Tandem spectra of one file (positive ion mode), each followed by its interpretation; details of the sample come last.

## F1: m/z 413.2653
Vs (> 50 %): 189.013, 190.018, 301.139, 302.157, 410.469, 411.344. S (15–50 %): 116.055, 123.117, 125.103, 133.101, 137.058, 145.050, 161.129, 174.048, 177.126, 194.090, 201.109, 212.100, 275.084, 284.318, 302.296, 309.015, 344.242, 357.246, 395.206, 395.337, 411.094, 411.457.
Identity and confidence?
Tentative composition C24H38NaO4+. A better scan would help confirm this. Much of the strong signal is not assigned to this ion. Retention 9.2 min.

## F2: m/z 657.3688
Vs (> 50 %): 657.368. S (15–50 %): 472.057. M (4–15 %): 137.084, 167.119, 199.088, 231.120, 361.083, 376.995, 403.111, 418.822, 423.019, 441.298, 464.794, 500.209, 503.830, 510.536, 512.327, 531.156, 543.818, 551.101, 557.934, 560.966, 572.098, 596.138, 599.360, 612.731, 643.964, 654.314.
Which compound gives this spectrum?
Tentative composition C28H58NaO15+. This ion alone may not settle the call. Retention 4.0 min.

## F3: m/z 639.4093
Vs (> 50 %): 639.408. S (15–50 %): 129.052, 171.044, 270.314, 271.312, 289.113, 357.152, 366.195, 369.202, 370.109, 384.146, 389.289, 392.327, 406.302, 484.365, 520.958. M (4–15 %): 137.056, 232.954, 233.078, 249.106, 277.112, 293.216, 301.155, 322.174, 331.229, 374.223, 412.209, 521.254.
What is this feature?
Tentative composition C33H60NaO10+. This ion alone may not settle the call. Retention 7.0 min.
Peak formulas, by exact mass: 639.408 C33H60NaO10+ precursor; 389.289 C21H41O6+; 331.229 C21H31O3+; 289.113 C9H21O10+; 233.078 C11H14NaO4+; 171.044 C11H7O2+; 137.056 C6H10NaO2+; 129.052 C4H10NaO3+

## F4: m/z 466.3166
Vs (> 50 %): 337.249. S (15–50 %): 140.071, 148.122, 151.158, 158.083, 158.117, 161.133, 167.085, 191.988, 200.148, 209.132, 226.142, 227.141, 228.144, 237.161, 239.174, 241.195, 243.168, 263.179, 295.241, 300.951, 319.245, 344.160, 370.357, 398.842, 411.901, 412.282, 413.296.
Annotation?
Tentative composition C26H44NO6+. Much of the strong signal is not assigned to this ion. Retention 4.4 min.

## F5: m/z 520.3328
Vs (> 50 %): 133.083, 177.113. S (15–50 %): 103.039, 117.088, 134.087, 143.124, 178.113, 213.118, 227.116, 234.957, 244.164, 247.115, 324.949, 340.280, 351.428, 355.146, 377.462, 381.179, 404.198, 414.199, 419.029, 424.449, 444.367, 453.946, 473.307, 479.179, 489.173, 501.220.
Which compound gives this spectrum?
Tentative composition C22H50NO12+. A better scan would help confirm this. Much of the strong signal is not assigned to this ion. Retention 3.8 min.

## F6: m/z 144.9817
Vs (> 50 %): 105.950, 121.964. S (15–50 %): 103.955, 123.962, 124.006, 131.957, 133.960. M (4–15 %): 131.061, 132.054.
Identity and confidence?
Likely inorganic or metal-containing ion. Retention 12.5 min.

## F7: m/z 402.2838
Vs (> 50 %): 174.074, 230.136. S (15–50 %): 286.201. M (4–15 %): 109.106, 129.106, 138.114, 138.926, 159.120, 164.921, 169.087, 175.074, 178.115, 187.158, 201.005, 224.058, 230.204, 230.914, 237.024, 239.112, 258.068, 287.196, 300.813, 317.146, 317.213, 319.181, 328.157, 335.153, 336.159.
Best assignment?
Tentative composition C21H40NO6+. Retention 5.8 min.
Peak formulas, by exact mass: 317.213 C20H29O3+ (loss of CH11NO3); 286.201 C15H28NO4+; 230.136 C11H20NO4+; 175.074 C11H11O2+; 174.074 C7H12NO4+; 169.087 C9H13O3+

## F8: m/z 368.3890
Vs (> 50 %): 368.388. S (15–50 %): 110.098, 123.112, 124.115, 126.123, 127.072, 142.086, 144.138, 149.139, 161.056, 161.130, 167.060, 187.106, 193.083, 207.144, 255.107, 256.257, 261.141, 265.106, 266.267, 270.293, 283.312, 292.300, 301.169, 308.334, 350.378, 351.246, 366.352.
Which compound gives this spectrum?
Tentative composition C24H50NO+. A better scan would help confirm this. Much of the strong signal is not assigned to this ion. Retention 10.8 min.

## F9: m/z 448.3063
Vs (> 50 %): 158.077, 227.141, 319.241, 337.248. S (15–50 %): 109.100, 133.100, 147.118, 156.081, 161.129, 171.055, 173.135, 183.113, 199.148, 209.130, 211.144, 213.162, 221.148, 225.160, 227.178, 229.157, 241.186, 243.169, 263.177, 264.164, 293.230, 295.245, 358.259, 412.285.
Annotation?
The ion is C26H42NO5+. Retention 5.2 min.

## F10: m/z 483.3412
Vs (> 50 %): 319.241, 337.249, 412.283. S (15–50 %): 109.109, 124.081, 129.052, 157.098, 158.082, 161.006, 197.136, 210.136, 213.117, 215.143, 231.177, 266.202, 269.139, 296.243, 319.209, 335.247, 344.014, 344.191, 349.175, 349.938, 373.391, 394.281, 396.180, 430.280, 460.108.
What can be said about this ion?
[M+NH4]+ of C26H43NO6; a weak lead is glycocholic acid, CC(CCC(=O)NCC(=O)O)C1CCC2C3C(O)CC4CC(O)CCC4(C)C3CC(O)C12C or something close to it. Likely class: Steroids and steroid derivatives. Retention 4.7 min.
Candidates for C26H43NO6 [M+NH4]+, with the chance of each: glycocholic acid, CC(CCC(=O)NCC(=O)O)C1CCC2C3C(O)CC4CC(O)CCC4(C)C3CC(O)C12C (22%); CC(CCC(=O)NCC(=O)O)C1CCC2C3CC(O)C4CC(O)CCC4(C)C3CC(O)C12C (6%); CC(CCC(=O)O)C1CCC2C3C(O)CC4CC(OC(=O)CN)CCC4(C)C3CC(O)C12C (4%); glycohyocholic acid, CC(CCC(=O)NCC(=O)O)C1CCC2C3C(O)C(O)C4CC(O)CCC4(C)C3CCC12C (3%); none of these (65%)
Peak formulas, by exact mass: 412.283 C26H38NO3+ (loss of H9NO3); 335.247 C23H31N2+; 319.209 C16H31O6+; 269.139 C14H21O5+; 215.143 C15H19O+; 158.082 C7H12NO3+; 157.098 C7H13N2O2+

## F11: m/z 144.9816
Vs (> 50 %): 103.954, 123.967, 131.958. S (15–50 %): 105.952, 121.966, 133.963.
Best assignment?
Likely inorganic or metal-containing ion. Retention 10.4 min.

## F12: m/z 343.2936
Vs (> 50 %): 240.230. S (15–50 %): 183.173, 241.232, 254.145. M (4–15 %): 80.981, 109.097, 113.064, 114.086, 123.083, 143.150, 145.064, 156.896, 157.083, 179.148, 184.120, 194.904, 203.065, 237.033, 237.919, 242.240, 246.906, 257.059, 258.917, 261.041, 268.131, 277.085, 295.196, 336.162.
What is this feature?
Tentative composition C19H39N2O3+. Much of the strong signal is not assigned to this ion. Retention 5.5 min.

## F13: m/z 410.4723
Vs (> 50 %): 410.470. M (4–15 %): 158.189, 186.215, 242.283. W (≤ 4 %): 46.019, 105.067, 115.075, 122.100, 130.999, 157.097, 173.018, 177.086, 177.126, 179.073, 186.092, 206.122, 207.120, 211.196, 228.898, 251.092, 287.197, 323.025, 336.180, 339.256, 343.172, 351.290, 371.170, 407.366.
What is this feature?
Tentative composition C28H60N+. Retention 8.7 min.

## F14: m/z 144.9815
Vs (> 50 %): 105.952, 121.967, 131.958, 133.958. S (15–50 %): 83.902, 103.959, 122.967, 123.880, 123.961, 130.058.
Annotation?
Likely inorganic or metal-containing ion. Retention 9.9 min.

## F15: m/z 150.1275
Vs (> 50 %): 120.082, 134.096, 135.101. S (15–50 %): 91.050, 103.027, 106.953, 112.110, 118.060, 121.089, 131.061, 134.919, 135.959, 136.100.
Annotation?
Tentative composition C10H16N+. Much of the strong signal is not assigned to this ion. Retention 13.2 min.

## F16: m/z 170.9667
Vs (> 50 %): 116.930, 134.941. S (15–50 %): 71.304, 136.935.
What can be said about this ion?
Likely inorganic or metal-containing ion. Retention 2.2 min.

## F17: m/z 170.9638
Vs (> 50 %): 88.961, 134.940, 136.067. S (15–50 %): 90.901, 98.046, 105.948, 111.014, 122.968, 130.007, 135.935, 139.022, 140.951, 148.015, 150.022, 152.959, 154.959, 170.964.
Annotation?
Likely inorganic or metal-containing ion. A better scan would help confirm this. Retention 1.7 min.

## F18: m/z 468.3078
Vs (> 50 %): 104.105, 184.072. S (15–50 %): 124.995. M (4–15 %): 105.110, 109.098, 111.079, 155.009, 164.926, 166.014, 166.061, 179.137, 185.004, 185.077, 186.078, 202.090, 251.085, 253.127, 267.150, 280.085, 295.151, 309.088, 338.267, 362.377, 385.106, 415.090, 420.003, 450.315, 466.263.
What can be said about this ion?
The ion is C22H47NO7P+. Retention 6.1 min.

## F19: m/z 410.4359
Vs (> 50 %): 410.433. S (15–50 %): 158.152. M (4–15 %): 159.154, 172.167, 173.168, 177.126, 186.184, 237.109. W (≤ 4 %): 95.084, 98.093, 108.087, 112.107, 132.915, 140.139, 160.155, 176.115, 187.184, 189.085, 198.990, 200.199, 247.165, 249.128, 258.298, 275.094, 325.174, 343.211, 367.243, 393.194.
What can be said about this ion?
Tentative composition C27H56NO+. Retention 11.3 min.
Peak formulas, by exact mass: 410.433 C27H56NO+ precursor; 200.199 C12H26NO+; 186.184 C11H24NO+; 158.152 C9H20NO+; 95.084 C7H11+

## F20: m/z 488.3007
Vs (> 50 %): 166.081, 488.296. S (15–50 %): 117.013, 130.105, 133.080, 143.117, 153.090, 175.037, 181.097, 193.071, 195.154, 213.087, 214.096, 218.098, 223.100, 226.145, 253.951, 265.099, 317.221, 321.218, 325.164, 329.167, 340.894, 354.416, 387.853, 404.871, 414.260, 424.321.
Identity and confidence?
Tentative composition C26H43NNaO6+. This ion alone may not settle the call. Retention 4.3 min.

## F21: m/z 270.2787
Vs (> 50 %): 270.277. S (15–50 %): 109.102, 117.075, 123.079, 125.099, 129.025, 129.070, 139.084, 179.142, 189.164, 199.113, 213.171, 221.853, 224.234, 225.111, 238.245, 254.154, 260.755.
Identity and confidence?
Tentative composition C17H36NO+. A better scan would help confirm this. Much of the strong signal is not assigned to this ion. Retention 8.9 min.

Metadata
Listed for the study as a whole: Acropora, Porites
Acquired on: maXis
Sample: transect sample: E; setting: Millennium island; method: maXis qTOF positive mode; extract: 70% methanol; material: coral or algae tissue disc
Study: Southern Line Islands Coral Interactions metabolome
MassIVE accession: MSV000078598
